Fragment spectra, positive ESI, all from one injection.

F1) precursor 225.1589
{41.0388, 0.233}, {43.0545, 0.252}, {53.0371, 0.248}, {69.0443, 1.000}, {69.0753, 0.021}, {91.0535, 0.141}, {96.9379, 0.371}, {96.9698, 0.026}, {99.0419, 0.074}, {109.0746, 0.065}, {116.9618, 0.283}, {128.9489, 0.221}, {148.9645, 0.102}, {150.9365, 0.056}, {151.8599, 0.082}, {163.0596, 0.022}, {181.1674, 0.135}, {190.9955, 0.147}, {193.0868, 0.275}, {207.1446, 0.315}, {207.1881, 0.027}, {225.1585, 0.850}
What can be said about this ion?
Low-mass fragments fit 69.0443 C3H5N2+, 43.0545 C3H7+, 41.0388 C3H5+. RT = 312 s

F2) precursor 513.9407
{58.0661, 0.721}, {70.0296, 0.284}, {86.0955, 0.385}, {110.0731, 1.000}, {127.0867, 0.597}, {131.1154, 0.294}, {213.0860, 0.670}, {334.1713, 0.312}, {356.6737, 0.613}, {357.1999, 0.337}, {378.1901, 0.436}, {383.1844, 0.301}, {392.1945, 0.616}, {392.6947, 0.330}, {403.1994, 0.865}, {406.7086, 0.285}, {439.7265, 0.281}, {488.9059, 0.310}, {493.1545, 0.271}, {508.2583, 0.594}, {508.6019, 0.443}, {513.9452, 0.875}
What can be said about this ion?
Low-mass fragments fit 86.0955 C5H12N+, 70.0296 C3H4NO+, 58.0661 C3H8N+. Often a marker: 86.0955 (leucine or isoleucine immonium); isomers are possible. RT = 313 s

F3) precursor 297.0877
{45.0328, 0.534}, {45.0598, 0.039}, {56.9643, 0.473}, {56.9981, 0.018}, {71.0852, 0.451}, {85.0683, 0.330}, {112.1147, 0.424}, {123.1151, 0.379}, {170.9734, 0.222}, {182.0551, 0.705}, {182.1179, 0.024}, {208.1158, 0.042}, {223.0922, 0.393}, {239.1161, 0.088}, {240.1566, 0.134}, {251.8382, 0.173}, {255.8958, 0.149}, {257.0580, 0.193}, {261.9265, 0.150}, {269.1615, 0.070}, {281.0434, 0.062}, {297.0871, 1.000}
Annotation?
Low-mass fragments fit 71.0852 C5H11+, 45.0328 C2H5O+. RT = 314 s

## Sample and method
Species: Homo sapiens
Instrument: 6545 Q-TOF LC/MS
Dose: 5 uL injection
Method: reversed-phase LC
Title: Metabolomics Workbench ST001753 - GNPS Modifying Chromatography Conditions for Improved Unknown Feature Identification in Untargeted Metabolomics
